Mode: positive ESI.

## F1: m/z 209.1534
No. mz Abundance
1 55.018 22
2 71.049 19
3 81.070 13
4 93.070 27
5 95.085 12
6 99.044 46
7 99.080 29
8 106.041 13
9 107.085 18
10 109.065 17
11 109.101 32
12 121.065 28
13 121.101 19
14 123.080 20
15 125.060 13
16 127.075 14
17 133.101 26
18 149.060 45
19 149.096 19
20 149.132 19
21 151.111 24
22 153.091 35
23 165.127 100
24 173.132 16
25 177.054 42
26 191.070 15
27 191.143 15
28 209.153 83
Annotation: Likely formula C13H20O2 ([M+H]+, ion C13H21O2+). Retention 3.9 min.
Assigned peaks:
  55.018 = C3H3O+ loss of C10H18O
  71.049 = C4H7O+ loss of C9H14O
  81.070 = C6H9+ loss of C7H12O2
  93.070 = C7H9+ loss of C6H12O2
  95.085 = C7H11+ loss of C6H10O2
  99.044 = C5H7O2+ loss of C8H14
  99.080 = C6H11O+ loss of C7H10O
  106.041 = C7H6O+•
  107.085 = C8H11+ loss of C5H10O2
  109.065 = C7H9O+ loss of C6H12O
  109.101 = C8H13+ loss of C5H8O2
  121.065 = C8H9O+ loss of C5H12O
  121.101 = C9H13+ loss of C4H8O2
  123.080 = C8H11O+ loss of C5H10O
  125.060 = C7H9O2+ loss of C6H12
  127.075 = C7H11O2+ loss of C6H10
  133.101 = C10H13+ loss of C3H8O2
  149.096 = C10H13O+ loss of C3H8O
  149.132 = C11H17+ loss of C2H4O2
  151.111 = C10H15O+ loss of C3H6O
  153.091 = C9H13O2+ loss of C4H8
  165.127 = C11H17O+ loss of C2H4O
  173.132 = C13H17+ loss of 2 H2O
  191.143 = C13H19O+ loss of H2O
  209.153 = C13H21O2+ precursor

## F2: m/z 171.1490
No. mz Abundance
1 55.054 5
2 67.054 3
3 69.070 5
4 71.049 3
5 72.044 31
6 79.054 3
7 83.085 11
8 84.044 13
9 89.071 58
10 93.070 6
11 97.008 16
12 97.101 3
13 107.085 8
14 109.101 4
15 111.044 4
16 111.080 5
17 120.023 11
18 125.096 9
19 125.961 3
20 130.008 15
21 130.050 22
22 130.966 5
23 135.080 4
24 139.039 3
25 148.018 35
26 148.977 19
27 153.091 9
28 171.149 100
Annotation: Likely formula C9H18N2O ([M+H]+, ion C9H19N2O+). Retention 3.9 min.
Assigned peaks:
  55.054 = C4H7+ loss of C5H12N2O
  67.054 = C5H7+ loss of C4H12N2O
  69.070 = C5H9+ loss of C4H10N2O
  71.049 = C4H7O+ loss of C5H12N2
  72.044 = C3H6NO+ loss of C6H13N
  79.054 = C6H7+ loss of C3H12N2O
  83.085 = C6H11+ loss of C3H8N2O
  84.044 = C4H6NO+ loss of C5H13N
  89.071 = C3H9N2O+ loss of C6H10
  93.070 = C7H9+ loss of C2H10N2O
  97.101 = C7H13+ loss of C2H6N2O
  107.085 = C8H11+ loss of CH8N2O
  109.101 = C8H13+ loss of CH6N2O
  111.080 = C7H11O+ loss of C2H8N2
  125.096 = C8H13O+ loss of CH6N2
  171.149 = C9H19N2O+ precursor
Candidates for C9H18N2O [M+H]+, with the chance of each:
  3-Cyclohexyl-1,1-dimethylurea, CN(C)C(=O)NC1CCCCC1: 13%
  not listed: 87%

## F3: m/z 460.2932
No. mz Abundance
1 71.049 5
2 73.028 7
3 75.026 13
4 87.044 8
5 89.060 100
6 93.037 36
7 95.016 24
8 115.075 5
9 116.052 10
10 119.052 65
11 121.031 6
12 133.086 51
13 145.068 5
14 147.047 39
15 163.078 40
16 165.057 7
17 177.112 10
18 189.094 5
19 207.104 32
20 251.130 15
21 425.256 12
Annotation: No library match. Formula: undetermined. Losses from the precursor: H2O + NH3 to 425.256. Small ions: 133.086 C6H13O3+, 89.060 C4H9O2+, 87.044 C4H7O2+, 73.028 C3H5O2+, 71.049 C4H7O+. Retention 3.9 min.

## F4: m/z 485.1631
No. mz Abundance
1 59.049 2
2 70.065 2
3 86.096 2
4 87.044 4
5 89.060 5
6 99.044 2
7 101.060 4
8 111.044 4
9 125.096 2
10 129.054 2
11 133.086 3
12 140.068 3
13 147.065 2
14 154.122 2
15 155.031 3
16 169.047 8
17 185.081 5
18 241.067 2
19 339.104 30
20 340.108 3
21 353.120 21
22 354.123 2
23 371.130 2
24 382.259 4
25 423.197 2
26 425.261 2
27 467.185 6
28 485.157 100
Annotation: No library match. Formula: undetermined. Losses from the precursor: C5H8O4 to 353.120, C6H10O4 to 339.104. Small ions: 154.122 C9H16NO+, 133.086 C6H13O3+, 129.054 C6H9O3+, 125.096 C8H13O+, 111.044 C6H7O2+, 101.060 C5H9O2+, 99.044 C5H7O2+, 89.060 C4H9O2+, 87.044 C4H7O2+, 86.096 C5H12N+, 70.065 C4H8N+, 59.049 C3H7O+. Retention 3.9 min.

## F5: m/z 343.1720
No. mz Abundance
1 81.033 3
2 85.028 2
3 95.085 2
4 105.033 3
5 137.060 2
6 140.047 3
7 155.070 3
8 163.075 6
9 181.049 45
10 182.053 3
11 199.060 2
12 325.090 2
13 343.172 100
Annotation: Likely formula C15H28O7 ([M+Na]+, ion C15H28NaO7+). This ion alone may not settle the call. Retention 3.9 min.
Assigned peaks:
  81.033 = C5H5O+
  85.028 = C4H5O2+
  95.085 = C7H11+
  105.033 = C7H5O+
  137.060 = C8H9O2+
  155.070 = C8H11O3+ loss of C7H17NaO4
  163.075 = C10H11O2+ loss of C5H17NaO5
  181.049 = C9H9O4+ loss of C6H19NaO3
  343.172 = C15H28NaO7+ precursor

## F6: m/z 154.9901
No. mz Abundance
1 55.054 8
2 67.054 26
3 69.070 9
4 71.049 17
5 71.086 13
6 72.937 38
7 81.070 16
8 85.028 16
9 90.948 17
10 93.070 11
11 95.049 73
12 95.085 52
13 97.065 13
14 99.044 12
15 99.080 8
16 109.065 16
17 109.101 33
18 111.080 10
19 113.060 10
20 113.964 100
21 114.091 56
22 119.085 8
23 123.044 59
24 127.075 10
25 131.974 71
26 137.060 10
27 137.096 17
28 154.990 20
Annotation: Reads as iron adduct ion (FeC4H7N2O+). This scan alone may not settle the call. Retention 3.9 min.

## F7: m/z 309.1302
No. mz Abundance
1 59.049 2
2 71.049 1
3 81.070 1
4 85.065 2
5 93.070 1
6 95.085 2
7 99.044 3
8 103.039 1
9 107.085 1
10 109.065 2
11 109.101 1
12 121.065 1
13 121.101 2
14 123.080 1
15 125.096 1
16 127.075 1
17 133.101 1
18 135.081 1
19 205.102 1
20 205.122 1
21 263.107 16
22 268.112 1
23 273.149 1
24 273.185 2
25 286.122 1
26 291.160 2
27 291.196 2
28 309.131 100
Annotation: Tentative composition C14H22NaO6+. Retention 3.9 min.

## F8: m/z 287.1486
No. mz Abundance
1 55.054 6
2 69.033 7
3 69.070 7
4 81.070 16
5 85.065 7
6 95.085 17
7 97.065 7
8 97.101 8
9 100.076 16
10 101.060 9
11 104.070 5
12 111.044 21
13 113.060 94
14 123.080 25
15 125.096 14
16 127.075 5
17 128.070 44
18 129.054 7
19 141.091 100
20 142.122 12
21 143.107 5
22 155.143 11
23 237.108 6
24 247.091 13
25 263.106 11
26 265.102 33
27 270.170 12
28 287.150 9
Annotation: Tentative composition C14H23O6+. Retention 3.9 min.
Assigned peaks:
  55.054 = C4H7+
  69.033 = C4H5O+
  69.070 = C5H9+
  81.070 = C6H9+
  85.065 = C5H9O+
  95.085 = C7H11+ loss of C7H12O6
  97.065 = C6H9O+ loss of C8H14O5
  97.101 = C7H13+ loss of C7H10O6
  101.060 = C5H9O2+ loss of C9H14O4
  111.044 = C6H7O2+ loss of C8H16O4
  113.060 = C6H9O2+ loss of C8H14O4
  123.080 = C8H11O+ loss of C6H12O5
  125.096 = C8H13O+ loss of C6H10O5
  127.075 = C7H11O2+ loss of C7H12O4
  129.054 = C6H9O3+ loss of C8H14O3
  141.091 = C8H13O2+ loss of C6H10O4
  143.107 = C8H15O2+ loss of C6H8O4
  155.143 = C10H19O+ loss of C4H4O5
  287.150 = C14H23O6+ precursor

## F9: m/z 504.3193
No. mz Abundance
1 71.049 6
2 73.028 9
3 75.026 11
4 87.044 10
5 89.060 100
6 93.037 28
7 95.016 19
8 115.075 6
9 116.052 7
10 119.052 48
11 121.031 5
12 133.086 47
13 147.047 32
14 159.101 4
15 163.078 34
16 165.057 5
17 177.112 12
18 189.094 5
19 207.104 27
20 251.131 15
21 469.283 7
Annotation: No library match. Formula: undetermined. Small ions: 133.086 C6H13O3+, 115.075 C6H11O2+, 89.060 C4H9O2+, 87.044 C4H7O2+, 73.028 C3H5O2+, 71.049 C4H7O+. Retention 3.9 min.

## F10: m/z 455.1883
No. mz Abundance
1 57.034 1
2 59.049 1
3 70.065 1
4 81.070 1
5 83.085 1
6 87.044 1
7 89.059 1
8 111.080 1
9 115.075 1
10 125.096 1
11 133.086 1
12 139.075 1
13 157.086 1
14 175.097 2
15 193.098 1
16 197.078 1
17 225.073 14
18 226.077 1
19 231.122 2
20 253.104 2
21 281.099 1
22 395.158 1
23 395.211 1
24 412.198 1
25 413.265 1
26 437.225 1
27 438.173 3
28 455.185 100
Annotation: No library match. Formula: undetermined. Small ions: 157.086 C8H13O3+, 139.075 C8H11O2+, 125.096 C8H13O+, 115.075 C6H11O2+, 111.080 C7H11O+, 89.059 C4H9O2+, 87.044 C4H7O2+, 83.085 C6H11+, 59.049 C3H7O+. Retention 3.9 min.

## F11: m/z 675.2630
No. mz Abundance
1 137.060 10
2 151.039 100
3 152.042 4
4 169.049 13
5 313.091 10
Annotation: Tentatively COc1cc(CC(CO)C(CO)Cc2ccc(OC3OC(COC(=O)c4ccc(O)c(OC)c4)C(O)C(O)C3O)c(OC)c2)ccc1O or a related isomer (C34H42O14, [M+H]+). Likely class: Lignan glycosides. Retention 4.0 min.
Assigned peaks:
  137.060 = C8H9O2+
  151.039 = C8H7O3+
  169.049 = C8H9O4+
  313.091 = C14H17O8+
Candidates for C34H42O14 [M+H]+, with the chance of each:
  COc1cc(CC(CO)C(CO)Cc2ccc(OC3OC(COC(=O)c4ccc(O)c(OC)c4)C(O)C(O)C3O)c(OC)c2)ccc1O: 41%
  not listed: 59%

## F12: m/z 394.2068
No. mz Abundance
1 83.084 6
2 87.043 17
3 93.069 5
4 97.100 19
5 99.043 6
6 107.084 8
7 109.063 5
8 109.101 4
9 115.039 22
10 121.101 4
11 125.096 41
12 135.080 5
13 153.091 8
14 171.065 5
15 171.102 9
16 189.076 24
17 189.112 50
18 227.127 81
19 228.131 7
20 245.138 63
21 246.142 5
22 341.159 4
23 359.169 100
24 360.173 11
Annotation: Tentative composition C17H32NO9+. Retention 4.0 min.
Assigned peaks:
  109.101 = C8H13+
  115.039 = C5H7O3+
  121.101 = C9H13+
  125.096 = C8H13O+
  135.080 = C9H11O+
  153.091 = C9H13O2+
  171.065 = C8H11O4+
  171.102 = C9H15O3+
  189.076 = C8H13O5+
  189.112 = C9H17O4+
  227.127 = C12H19O4+ loss of C5H13NO5
  245.138 = C12H21O5+ loss of C5H11NO4
  341.159 = C17H25O7+ loss of 2 H2O + NH3
  359.169 = C17H27O8+ loss of H2O + NH3

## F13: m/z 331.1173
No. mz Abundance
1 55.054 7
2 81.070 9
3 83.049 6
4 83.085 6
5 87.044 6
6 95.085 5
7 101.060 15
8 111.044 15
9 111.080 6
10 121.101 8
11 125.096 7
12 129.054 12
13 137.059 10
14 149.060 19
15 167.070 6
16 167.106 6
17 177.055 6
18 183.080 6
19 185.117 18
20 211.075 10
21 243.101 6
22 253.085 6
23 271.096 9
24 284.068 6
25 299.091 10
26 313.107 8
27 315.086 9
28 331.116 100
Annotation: The ion is C18H19O6+. This scan alone may not settle the call. Retention 4.0 min.
Assigned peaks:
  55.054 = C4H7+
  81.070 = C6H9+
  83.049 = C5H7O+
  83.085 = C6H11+
  87.044 = C4H7O2+
  95.085 = C7H11+
  101.060 = C5H9O2+
  111.044 = C6H7O2+
  111.080 = C7H11O+
  121.101 = C9H13+
  125.096 = C8H13O+
  129.054 = C6H9O3+
  137.059 = C8H9O2+ loss of C10H10O4
  149.060 = C9H9O2+ loss of C9H10O4
  167.070 = C9H11O3+ loss of C9H8O3
  167.106 = C10H15O2+ loss of C8H4O4
  177.055 = C10H9O3+ loss of C8H10O3
  183.080 = C13H11O+ loss of C5H8O5
  211.075 = C14H11O2+ loss of C4H8O4
  243.101 = C15H15O3+ loss of C3H4O3
  253.085 = C16H13O3+ loss of C2H6O3
  271.096 = C16H15O4+ loss of C2H4O2
  284.068 = C16H12O5+•
  299.091 = C17H15O5+ loss of CH4O
  313.107 = C18H17O5+ loss of H2O
  315.086 = C17H15O6+ loss of CH4
  331.116 = C18H19O6+ precursor

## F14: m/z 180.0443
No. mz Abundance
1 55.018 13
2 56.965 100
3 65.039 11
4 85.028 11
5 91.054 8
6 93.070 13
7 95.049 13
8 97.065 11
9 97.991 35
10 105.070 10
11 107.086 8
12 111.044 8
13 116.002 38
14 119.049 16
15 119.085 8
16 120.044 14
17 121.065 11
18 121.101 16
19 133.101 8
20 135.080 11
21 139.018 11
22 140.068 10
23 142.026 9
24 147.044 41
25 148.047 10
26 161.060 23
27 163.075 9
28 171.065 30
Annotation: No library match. Formula: undetermined. Small ions: 105.070 C8H9+, 85.028 C4H5O2+, 55.018 C3H3O+. Retention 4.0 min.

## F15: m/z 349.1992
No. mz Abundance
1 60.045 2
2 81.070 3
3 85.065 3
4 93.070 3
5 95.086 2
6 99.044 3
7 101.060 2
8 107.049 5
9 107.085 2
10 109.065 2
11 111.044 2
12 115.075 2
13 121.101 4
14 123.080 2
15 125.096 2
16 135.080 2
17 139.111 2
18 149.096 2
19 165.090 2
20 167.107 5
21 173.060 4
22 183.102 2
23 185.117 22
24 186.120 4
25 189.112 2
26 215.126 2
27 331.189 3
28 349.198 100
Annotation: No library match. Formula: undetermined. Losses from the precursor: H2O to 331.189. Small ions: 167.107 C10H15O2+, 149.096 C10H13O+, 139.111 C9H15O+, 135.080 C9H11O+, 125.096 C8H13O+, 123.080 C8H11O+, 121.101 C9H13+, 115.075 C6H11O2+, 111.044 C6H7O2+, 109.065 C7H9O+, 107.085 C8H11+, 107.049 C7H7O+, 101.060 C5H9O2+, 99.044 C5H7O2+, 95.086 C7H11+, 93.070 C7H9+, 85.065 C5H9O+, 81.070 C6H9+, 60.045 C2H6NO+. Retention 4.0 min.

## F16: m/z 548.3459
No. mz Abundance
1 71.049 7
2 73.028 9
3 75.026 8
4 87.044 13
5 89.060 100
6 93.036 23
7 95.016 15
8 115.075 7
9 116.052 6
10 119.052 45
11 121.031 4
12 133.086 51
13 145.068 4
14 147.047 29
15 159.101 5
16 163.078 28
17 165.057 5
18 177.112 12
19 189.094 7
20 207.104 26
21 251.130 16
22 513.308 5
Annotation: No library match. Formula: undetermined. Small ions: 159.101 C8H15O3+, 133.086 C6H13O3+, 115.075 C6H11O2+, 89.060 C4H9O2+, 87.044 C4H7O2+, 73.028 C3H5O2+, 71.049 C4H7O+. Retention 4.0 min.

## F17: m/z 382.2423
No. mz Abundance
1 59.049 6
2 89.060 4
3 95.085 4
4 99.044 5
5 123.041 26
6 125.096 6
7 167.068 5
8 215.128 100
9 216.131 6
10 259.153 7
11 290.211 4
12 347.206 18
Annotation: The ion is C17H36NO8+. This scan alone may not settle the call. Much of the strong signal is not assigned to this ion. Retention 4.0 min.

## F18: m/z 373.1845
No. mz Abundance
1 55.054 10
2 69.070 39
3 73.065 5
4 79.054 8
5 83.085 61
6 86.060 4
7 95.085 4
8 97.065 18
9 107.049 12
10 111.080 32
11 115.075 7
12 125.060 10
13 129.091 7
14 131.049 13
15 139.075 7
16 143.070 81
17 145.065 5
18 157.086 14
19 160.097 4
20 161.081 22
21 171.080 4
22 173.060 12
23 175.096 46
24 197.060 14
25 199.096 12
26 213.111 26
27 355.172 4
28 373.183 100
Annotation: Tentative composition C18H29O8+. This scan alone may not settle the call. Retention 4.0 min.
Assigned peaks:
  55.054 = C4H7+
  69.070 = C5H9+
  73.065 = C4H9O+
  79.054 = C6H7+
  83.085 = C6H11+
  95.085 = C7H11+
  97.065 = C6H9O+
  107.049 = C7H7O+
  111.080 = C7H11O+
  115.075 = C6H11O2+
  125.060 = C7H9O2+
  129.091 = C7H13O2+
  131.049 = C9H7O+
  139.075 = C8H11O2+
  143.070 = C7H11O3+
  145.065 = C10H9O+
  157.086 = C8H13O3+
  161.081 = C7H13O4+
  171.080 = C12H11O+
  173.060 = C11H9O2+
  175.096 = C8H15O4+ loss of C10H14O4
  197.060 = C13H9O2+ loss of C5H20O6
  199.096 = C10H15O4+ loss of C8H14O4
  213.111 = C11H17O4+ loss of C7H12O4
  373.183 = C18H29O8+ precursor

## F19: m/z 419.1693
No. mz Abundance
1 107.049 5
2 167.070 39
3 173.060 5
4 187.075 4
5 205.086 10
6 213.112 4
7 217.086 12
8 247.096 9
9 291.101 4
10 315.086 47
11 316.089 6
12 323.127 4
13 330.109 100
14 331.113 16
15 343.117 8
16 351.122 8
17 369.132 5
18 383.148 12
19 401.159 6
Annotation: Likely syringaresinol, COc1cc(C2OCC3C(c4cc(OC)c(O)c(OC)c4)OCC23)cc(OC)c1O or a close isomer (C22H26O8, [M+H]+). Retention 4.1 min.
Assigned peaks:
  107.049 = C7H7O+
  167.070 = C9H11O3+
  173.060 = C11H9O2+
  187.075 = C12H11O2+
  205.086 = C12H13O3+
  213.112 = C11H17O4+
  217.086 = C13H13O3+
  247.096 = C14H15O4+ loss of C8H12O4
  291.101 = C19H15O3+ loss of C3H12O5
  315.086 = C17H15O6+ loss of C5H12O2
  323.127 = C20H19O4+ loss of C2H8O4
  330.109 = C18H18O6+•
  343.117 = C19H19O6+ loss of C3H8O2
  351.122 = C21H19O5+ loss of CH8O3
  369.132 = C21H21O6+ loss of CH6O2
  383.148 = C22H23O6+ loss of 2 H2O
  401.159 = C22H25O7+ loss of H2O
Candidates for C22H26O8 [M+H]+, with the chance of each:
  syringaresinol, COc1cc(C2OCC3C(c4cc(OC)c(O)c(OC)c4)OCC23)cc(OC)c1O: 34%
  not listed: 66%

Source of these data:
Source given for the study: built environment
Instrument: Q Exactive
Method: C18 positive ESI Q Exactive Plus
Setting: research building
Surface location: stair_handrail
Extract: 50% ethanol
Material: metal surface swab
Data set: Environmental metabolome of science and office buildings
